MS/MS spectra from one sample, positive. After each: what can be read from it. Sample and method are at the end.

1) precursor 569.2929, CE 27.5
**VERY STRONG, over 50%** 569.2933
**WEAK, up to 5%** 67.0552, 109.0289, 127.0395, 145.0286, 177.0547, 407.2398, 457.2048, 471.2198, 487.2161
Best ion formula, uncertain: C27H46NaO11+. The call may need more than this one scan.
Fragment ions: m/z 67.0552 C5H7+; m/z 109.0289 C6H5O2+; m/z 127.0395 C6H7O3+; m/z 145.0286 C9H5O2+; m/z 177.0547 C10H9O3+; m/z 457.2048 C20H34NaO10+; m/z 471.2198 C21H36NaO10+ loss of C6H10O; m/z 487.2161 C21H36NaO11+ loss of C6H10; m/z 569.2933 precursor

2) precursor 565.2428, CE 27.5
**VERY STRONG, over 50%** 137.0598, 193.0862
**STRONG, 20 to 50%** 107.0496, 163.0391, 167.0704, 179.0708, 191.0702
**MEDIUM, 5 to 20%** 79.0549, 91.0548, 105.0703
Best ion formula, uncertain: C32H37O9+.
Fragment ions: m/z 79.0549 C6H7+; m/z 91.0548 C7H7+; m/z 105.0703 C8H9+; m/z 107.0496 C7H7O+; m/z 137.0598 C8H9O2+; m/z 163.0391 C9H7O3+; m/z 167.0704 C9H11O3+; m/z 179.0708 C10H11O3+; m/z 191.0702 C11H11O3+; m/z 193.0862 C11H13O3+

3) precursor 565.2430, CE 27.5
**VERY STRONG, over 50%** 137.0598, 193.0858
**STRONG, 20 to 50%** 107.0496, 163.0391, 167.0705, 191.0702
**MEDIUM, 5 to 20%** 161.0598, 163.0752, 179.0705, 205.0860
Best ion formula, uncertain: C32H37O9+.
Fragment ions: m/z 107.0496 C7H7O+; m/z 137.0598 C8H9O2+; m/z 161.0598 C10H9O2+; m/z 163.0391 C9H7O3+; m/z 163.0752 C10H11O2+; m/z 167.0705 C9H11O3+; m/z 179.0705 C10H11O3+; m/z 191.0702 C11H11O3+; m/z 193.0858 C11H13O3+; m/z 205.0860 C12H13O3+

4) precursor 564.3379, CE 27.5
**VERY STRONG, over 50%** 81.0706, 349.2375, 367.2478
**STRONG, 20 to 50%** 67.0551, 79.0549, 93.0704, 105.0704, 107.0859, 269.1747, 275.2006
Likely formula C27H46O11 ([M+NH4]+, ion C27H50NO11+).
Fragment ions: m/z 67.0551 C5H7+; m/z 79.0549 C6H7+; m/z 81.0706 C6H9+; m/z 93.0704 C7H9+; m/z 105.0704 C8H9+; m/z 107.0859 C8H11+; m/z 269.1747 C15H25O4+; m/z 275.2006 C18H27O2+; m/z 367.2478 C21H35O5+

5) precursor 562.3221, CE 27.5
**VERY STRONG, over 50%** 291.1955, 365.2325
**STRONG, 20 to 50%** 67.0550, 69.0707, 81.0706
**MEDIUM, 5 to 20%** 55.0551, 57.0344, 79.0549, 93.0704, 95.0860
Likely formula C27H44O11 ([M+NH4]+, ion C27H48NO11+).
Fragment ions: m/z 55.0551 C4H7+; m/z 57.0344 C3H5O+; m/z 67.0550 C5H7+; m/z 69.0707 C5H9+; m/z 79.0549 C6H7+; m/z 81.0706 C6H9+; m/z 93.0704 C7H9+; m/z 95.0860 C7H11+; m/z 291.1955 C18H27O3+; m/z 365.2325 C21H33O5+

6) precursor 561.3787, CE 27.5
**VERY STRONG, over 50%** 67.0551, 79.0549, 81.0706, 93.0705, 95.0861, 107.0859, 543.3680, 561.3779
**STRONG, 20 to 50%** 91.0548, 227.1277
Likely formula C33H52O7 ([M+H]+, ion C33H53O7+).
Fragment ions: m/z 67.0551 C5H7+; m/z 79.0549 C6H7+; m/z 81.0706 C6H9+; m/z 91.0548 C7H7+; m/z 93.0705 C7H9+; m/z 95.0861 C7H11+; m/z 107.0859 C8H11+; m/z 227.1277 C12H19O4+; m/z 543.3680 C33H51O6+ loss of H2O; m/z 561.3779 precursor

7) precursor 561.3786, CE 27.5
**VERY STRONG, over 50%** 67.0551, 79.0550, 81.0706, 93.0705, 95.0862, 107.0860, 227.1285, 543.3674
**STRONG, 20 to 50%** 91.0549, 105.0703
Likely formula C33H52O7 ([M+H]+, ion C33H53O7+).
Fragment ions: m/z 67.0551 C5H7+; m/z 79.0550 C6H7+; m/z 81.0706 C6H9+; m/z 91.0549 C7H7+; m/z 93.0705 C7H9+; m/z 95.0862 C7H11+; m/z 105.0703 C8H9+; m/z 107.0860 C8H11+; m/z 227.1285 C12H19O4+; m/z 543.3674 C33H51O6+ loss of H2O

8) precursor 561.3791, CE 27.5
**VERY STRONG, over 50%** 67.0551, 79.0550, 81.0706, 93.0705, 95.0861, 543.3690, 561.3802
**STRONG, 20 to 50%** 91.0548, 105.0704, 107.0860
Likely formula C33H52O7 ([M+H]+, ion C33H53O7+).
Fragment ions: m/z 67.0551 C5H7+; m/z 79.0550 C6H7+; m/z 81.0706 C6H9+; m/z 91.0548 C7H7+; m/z 93.0705 C7H9+; m/z 95.0861 C7H11+; m/z 105.0704 C8H9+; m/z 107.0860 C8H11+; m/z 543.3690 C33H51O6+ loss of H2O; m/z 561.3802 precursor

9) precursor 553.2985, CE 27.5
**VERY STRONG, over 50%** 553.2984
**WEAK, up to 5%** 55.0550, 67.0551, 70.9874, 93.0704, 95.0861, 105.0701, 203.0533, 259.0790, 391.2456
Best ion formula, uncertain: C27H46NaO10+.
Fragment ions: m/z 55.0550 C4H7+; m/z 67.0551 C5H7+; m/z 93.0704 C7H9+; m/z 95.0861 C7H11+; m/z 105.0701 C8H9+; m/z 203.0533 C6H12NaO6+; m/z 259.0790 C9H16NaO7+; m/z 391.2456 C21H36NaO5+; m/z 553.2984 precursor

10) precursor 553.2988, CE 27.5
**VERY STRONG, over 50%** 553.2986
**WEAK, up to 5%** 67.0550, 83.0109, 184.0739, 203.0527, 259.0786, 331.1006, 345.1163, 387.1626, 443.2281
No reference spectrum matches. No confident formula.

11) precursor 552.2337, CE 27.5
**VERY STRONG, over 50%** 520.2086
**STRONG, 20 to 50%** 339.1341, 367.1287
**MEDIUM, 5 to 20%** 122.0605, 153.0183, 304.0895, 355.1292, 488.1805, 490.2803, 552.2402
Likely formula C29H33N3O8 ([M+H]+, ion C29H34N3O8+).
Fragment ions: m/z 122.0605 C7H8NO+; m/z 153.0183 C7H5O4+; m/z 339.1341 C19H19N2O4+; m/z 355.1292 C19H19N2O5+; m/z 367.1287 C20H19N2O5+; m/z 520.2086 C28H30N3O7+ loss of CH4O; m/z 552.2402 precursor

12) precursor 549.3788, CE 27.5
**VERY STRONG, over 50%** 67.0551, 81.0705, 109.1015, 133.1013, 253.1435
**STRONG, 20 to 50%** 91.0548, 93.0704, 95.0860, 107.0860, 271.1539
Best ion formula, uncertain: C32H53O7+.
Fragment ions: m/z 67.0551 C5H7+; m/z 81.0705 C6H9+; m/z 91.0548 C7H7+; m/z 93.0704 C7H9+; m/z 95.0860 C7H11+; m/z 107.0860 C8H11+; m/z 109.1015 C8H13+; m/z 133.1013 C10H13+; m/z 253.1435 C14H21O4+; m/z 271.1539 C14H23O5+

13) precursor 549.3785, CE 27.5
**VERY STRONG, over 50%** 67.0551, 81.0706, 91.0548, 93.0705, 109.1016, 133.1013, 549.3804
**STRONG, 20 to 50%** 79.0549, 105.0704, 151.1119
Best ion formula, uncertain: C32H53O7+.
Fragment ions: m/z 67.0551 C5H7+; m/z 79.0549 C6H7+; m/z 81.0706 C6H9+; m/z 91.0548 C7H7+; m/z 93.0705 C7H9+; m/z 105.0704 C8H9+; m/z 109.1016 C8H13+; m/z 133.1013 C10H13+; m/z 151.1119 C10H15O+; m/z 549.3804 precursor

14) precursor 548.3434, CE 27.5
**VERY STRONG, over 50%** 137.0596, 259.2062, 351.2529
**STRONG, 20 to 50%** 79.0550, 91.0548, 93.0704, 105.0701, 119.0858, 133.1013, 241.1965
Tentatively the lipid MGMG 18:3;O (C27H46O10, [M+NH4]+).
Fragment ions: m/z 79.0550 C6H7+; m/z 91.0548 C7H7+; m/z 93.0704 C7H9+; m/z 105.0701 C8H9+; m/z 119.0858 C9H11+; m/z 133.1013 C10H13+; m/z 137.0596 C8H9O2+; m/z 241.1965 C18H25+; m/z 259.2062 C18H27O+; m/z 351.2529 C21H35O4+

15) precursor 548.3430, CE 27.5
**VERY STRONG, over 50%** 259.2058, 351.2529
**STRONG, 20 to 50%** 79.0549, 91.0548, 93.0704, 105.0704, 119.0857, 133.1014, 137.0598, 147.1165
Tentatively the lipid MGMG 18:3;O (C27H46O10, [M+NH4]+).
Fragment ions: m/z 79.0549 C6H7+; m/z 91.0548 C7H7+; m/z 93.0704 C7H9+; m/z 105.0704 C8H9+; m/z 119.0857 C9H11+; m/z 133.1014 C10H13+; m/z 137.0598 C8H9O2+; m/z 147.1165 C11H15+; m/z 259.2058 C18H27O+; m/z 351.2529 C21H35O4+

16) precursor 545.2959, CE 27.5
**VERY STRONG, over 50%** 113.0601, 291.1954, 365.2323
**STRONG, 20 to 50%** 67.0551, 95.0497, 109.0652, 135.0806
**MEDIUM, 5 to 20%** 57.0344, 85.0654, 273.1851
Likely formula C27H44O11 ([M+H]+, ion C27H45O11+).
Fragment ions: m/z 57.0344 C3H5O+; m/z 67.0551 C5H7+; m/z 85.0654 C5H9O+; m/z 95.0497 C6H7O+; m/z 109.0652 C7H9O+; m/z 113.0601 C6H9O2+; m/z 135.0806 C9H11O+; m/z 273.1851 C18H25O2+; m/z 291.1954 C18H27O3+; m/z 365.2323 C21H33O5+

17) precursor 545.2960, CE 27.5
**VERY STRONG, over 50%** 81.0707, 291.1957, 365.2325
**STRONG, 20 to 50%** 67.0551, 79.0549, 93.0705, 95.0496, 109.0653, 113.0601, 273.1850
Tentatively the lipid MGMG 18:4;O2 (C27H44O11, [M+H]+).
Fragment ions: m/z 67.0551 C5H7+; m/z 79.0549 C6H7+; m/z 81.0707 C6H9+; m/z 93.0705 C7H9+; m/z 95.0496 C6H7O+; m/z 109.0653 C7H9O+; m/z 113.0601 C6H9O2+; m/z 273.1850 C18H25O2+; m/z 291.1957 C18H27O3+; m/z 365.2325 C21H33O5+

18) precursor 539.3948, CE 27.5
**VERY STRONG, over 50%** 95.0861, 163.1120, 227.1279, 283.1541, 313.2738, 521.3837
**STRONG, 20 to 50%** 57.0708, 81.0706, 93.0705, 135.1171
Best ion formula, uncertain: C31H55O7+.
Fragment ions: m/z 57.0708 C4H9+; m/z 81.0706 C6H9+; m/z 93.0705 C7H9+; m/z 95.0861 C7H11+; m/z 135.1171 C10H15+; m/z 163.1120 C11H15O+; m/z 227.1279 C12H19O4+; m/z 283.1541 C15H23O5+; m/z 313.2738 C19H37O3+; m/z 521.3837 C31H53O6+ loss of H2O

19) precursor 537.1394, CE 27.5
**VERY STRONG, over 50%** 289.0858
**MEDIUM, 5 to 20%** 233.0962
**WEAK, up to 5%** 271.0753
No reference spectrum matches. Formula candidates: C28H25O11+ 0.83. Assuming C28H25O11+: peaks explained: 289.0858 C19H13O3+, 271.0753 C19H11O2+, 233.0962 C17H13O+.

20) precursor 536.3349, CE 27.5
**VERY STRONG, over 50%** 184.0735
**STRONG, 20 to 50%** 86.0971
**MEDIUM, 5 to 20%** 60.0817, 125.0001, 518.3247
Likely formula C26H50NO8P ([M+H]+, ion C26H51NO8P+). Likely class: Glycerophospholipids.
Fragment ions: m/z 60.0817 C3H10N+; m/z 86.0971 C5H12N+; m/z 125.0001 C2H6O4P+; m/z 184.0735 C5H15NO4P+; m/z 518.3247 C26H49NO7P+ loss of H2O

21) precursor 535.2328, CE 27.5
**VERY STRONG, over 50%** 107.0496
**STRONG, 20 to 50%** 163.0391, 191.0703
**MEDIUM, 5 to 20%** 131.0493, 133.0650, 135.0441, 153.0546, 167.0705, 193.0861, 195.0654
Best ion formula, uncertain: C31H35O8+.
Fragment ions: m/z 107.0496 C7H7O+; m/z 131.0493 C9H7O+; m/z 133.0650 C9H9O+; m/z 135.0441 C8H7O2+; m/z 153.0546 C8H9O3+; m/z 163.0391 C9H7O3+; m/z 167.0705 C9H11O3+; m/z 191.0703 C11H11O3+; m/z 193.0861 C11H13O3+; m/z 195.0654 C10H11O4+

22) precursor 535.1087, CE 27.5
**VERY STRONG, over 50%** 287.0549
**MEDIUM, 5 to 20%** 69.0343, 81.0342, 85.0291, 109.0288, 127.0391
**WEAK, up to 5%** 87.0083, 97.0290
[M+H]+ of C24H22O14; probably UNII-Y21Y84KXUM, O=C(O)CC(=O)OCC1OC(Oc2c(-c3ccc(O)cc3)oc3cc(O)cc(O)c3c2=O)C(O)C(O)C1O or a near isomer. Likely class: Flavonoids.
Candidates for C24H22O14 [M+H]+, with the chance of each: UNII-Y21Y84KXUM, O=C(O)CC(=O)OCC1OC(Oc2c(-c3ccc(O)cc3)oc3cc(O)cc(O)c3c2=O)C(O)C(O)C1O, p=0.76; none of these, p=0.24
Fragment ions: m/z 69.0343 C4H5O+; m/z 81.0342 C5H5O+; m/z 85.0291 C4H5O2+; m/z 87.0083 C3H3O3+; m/z 97.0290 C5H5O2+; m/z 109.0288 C6H5O2+; m/z 127.0391 C6H7O3+; m/z 287.0549 C15H11O6+

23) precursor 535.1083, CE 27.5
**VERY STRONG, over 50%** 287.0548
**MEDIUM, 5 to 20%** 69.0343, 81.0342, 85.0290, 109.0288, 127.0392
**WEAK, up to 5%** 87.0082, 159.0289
[M+H]+ of C24H22O14; probably UNII-Y21Y84KXUM, O=C(O)CC(=O)OCC1OC(Oc2c(-c3ccc(O)cc3)oc3cc(O)cc(O)c3c2=O)C(O)C(O)C1O or a near isomer. Likely class: Flavonoids.
Candidates for C24H22O14 [M+H]+, with the chance of each: UNII-Y21Y84KXUM, O=C(O)CC(=O)OCC1OC(Oc2c(-c3ccc(O)cc3)oc3cc(O)cc(O)c3c2=O)C(O)C(O)C1O, p=0.76; none of these, p=0.24
Fragment ions: m/z 69.0343 C4H5O+; m/z 81.0342 C5H5O+; m/z 85.0290 C4H5O2+; m/z 87.0082 C3H3O3+; m/z 109.0288 C6H5O2+; m/z 127.0392 C6H7O3+; m/z 159.0289 C6H7O5+; m/z 287.0548 C15H11O6+

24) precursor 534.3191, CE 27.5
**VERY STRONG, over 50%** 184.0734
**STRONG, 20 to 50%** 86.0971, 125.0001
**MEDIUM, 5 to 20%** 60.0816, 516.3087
Probably PC 18:2, C26H48NO8P, as [M+H]+.
Fragment ions: m/z 60.0816 C3H10N+; m/z 86.0971 C5H12N+; m/z 125.0001 C2H6O4P+; m/z 184.0734 C5H15NO4P+; m/z 516.3087 C26H47NO7P+ loss of H2O

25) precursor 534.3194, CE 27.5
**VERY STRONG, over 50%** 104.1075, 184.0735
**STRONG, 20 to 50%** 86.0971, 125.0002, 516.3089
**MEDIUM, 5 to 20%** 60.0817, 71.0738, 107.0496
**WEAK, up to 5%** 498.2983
Probably PC 18:2, C26H48NO8P, as [M+H]+.
Fragment ions: m/z 60.0817 C3H10N+; m/z 86.0971 C5H12N+; m/z 104.1075 C5H14NO+; m/z 107.0496 C7H7O+; m/z 125.0002 C2H6O4P+; m/z 184.0735 C5H15NO4P+; m/z 498.2983 C26H45NO6P+ loss of 2 H2O; m/z 516.3089 C26H47NO7P+ loss of H2O

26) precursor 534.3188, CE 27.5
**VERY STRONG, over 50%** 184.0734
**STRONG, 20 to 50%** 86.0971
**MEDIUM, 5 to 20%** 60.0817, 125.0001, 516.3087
Probably PC 18:2, C26H48NO8P, as [M+H]+.
Fragment ions: m/z 60.0817 C3H10N+; m/z 86.0971 C5H12N+; m/z 125.0001 C2H6O4P+; m/z 184.0734 C5H15NO4P+; m/z 516.3087 C26H47NO7P+ loss of H2O

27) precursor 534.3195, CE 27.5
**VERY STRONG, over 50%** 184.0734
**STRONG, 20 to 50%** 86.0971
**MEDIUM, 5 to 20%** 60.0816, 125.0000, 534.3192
Probably PC 18:2, C26H48NO8P, as [M+H]+.
Fragment ions: m/z 60.0816 C3H10N+; m/z 86.0971 C5H12N+; m/z 125.0000 C2H6O4P+; m/z 184.0734 C5H15NO4P+; m/z 534.3192 precursor

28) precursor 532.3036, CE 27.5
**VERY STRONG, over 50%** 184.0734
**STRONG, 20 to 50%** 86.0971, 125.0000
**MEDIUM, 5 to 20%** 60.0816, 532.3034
Tentatively the lipid PC 18:3 (C26H46NO8P, [M+H]+).
Fragment ions: m/z 60.0816 C3H10N+; m/z 86.0971 C5H12N+; m/z 125.0000 C2H6O4P+; m/z 184.0734 C5H15NO4P+; m/z 532.3034 precursor

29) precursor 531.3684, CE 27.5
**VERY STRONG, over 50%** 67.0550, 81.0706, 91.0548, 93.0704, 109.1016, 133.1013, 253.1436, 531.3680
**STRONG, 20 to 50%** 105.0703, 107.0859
Likely formula C32H50O6 ([M+H]+, ion C32H51O6+).
Fragment ions: m/z 67.0550 C5H7+; m/z 81.0706 C6H9+; m/z 91.0548 C7H7+; m/z 93.0704 C7H9+; m/z 105.0703 C8H9+; m/z 107.0859 C8H11+; m/z 109.1016 C8H13+; m/z 133.1013 C10H13+; m/z 253.1436 C14H21O4+; m/z 531.3680 precursor

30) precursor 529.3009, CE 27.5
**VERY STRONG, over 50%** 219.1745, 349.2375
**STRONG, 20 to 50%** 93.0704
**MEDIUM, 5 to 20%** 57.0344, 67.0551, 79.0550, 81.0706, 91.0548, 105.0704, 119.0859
Likely formula C27H44O10 ([M+H]+, ion C27H45O10+).
Fragment ions: m/z 57.0344 C3H5O+; m/z 67.0551 C5H7+; m/z 79.0550 C6H7+; m/z 81.0706 C6H9+; m/z 91.0548 C7H7+; m/z 93.0704 C7H9+; m/z 105.0704 C8H9+; m/z 119.0859 C9H11+; m/z 219.1745 C15H23O+; m/z 349.2375 C21H33O4+

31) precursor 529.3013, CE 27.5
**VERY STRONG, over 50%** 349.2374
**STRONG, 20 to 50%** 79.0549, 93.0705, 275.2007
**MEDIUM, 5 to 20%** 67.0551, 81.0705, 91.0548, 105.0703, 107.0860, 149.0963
Likely formula C27H44O10 ([M+H]+, ion C27H45O10+). Likely class: Fatty Acyls.
Fragment ions: m/z 67.0551 C5H7+; m/z 79.0549 C6H7+; m/z 81.0705 C6H9+; m/z 91.0548 C7H7+; m/z 93.0705 C7H9+; m/z 105.0703 C8H9+; m/z 107.0860 C8H11+; m/z 149.0963 C10H13O+; m/z 275.2007 C18H27O2+; m/z 349.2374 C21H33O4+

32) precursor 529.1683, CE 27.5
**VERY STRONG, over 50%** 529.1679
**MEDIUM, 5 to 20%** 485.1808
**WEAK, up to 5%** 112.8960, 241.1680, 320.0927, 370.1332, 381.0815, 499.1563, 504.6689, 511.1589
Best ion formula, uncertain: C25H30NaO11+.

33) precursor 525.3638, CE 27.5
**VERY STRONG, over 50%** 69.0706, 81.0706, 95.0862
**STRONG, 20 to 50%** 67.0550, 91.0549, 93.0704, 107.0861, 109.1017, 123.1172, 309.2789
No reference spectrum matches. Formula candidates: C26H53O10+ 0.84. The first would be C26H52O10 as [M+H]+. Assuming C26H53O10+: peaks explained: 123.1172 C9H15+, 109.1017 C8H13+, 107.0861 C8H11+, 95.0862 C7H11+, 93.0704 C7H9+, 91.0549 C7H7+, 81.0706 C6H9+, 69.0706 C5H9+, 67.0550 C5H7+.

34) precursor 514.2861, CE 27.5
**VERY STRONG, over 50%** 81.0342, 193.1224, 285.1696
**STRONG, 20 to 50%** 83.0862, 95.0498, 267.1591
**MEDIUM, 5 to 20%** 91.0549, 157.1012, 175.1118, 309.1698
Likely formula C22H40O12 ([M+NH4]+, ion C22H44NO12+).
Fragment ions: m/z 81.0342 C5H5O+; m/z 83.0862 C6H11+; m/z 91.0549 C7H7+; m/z 95.0498 C6H7O+; m/z 157.1012 C12H13+; m/z 175.1118 C12H15O+; m/z 193.1224 C12H17O2+; m/z 267.1591 C15H23O4+

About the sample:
Study organism: Musa balbisiana
Mass spectrometer: Q Exactive
Project: Reference metabolome of Musa balbisiana, several tissues, redundant spectra removed
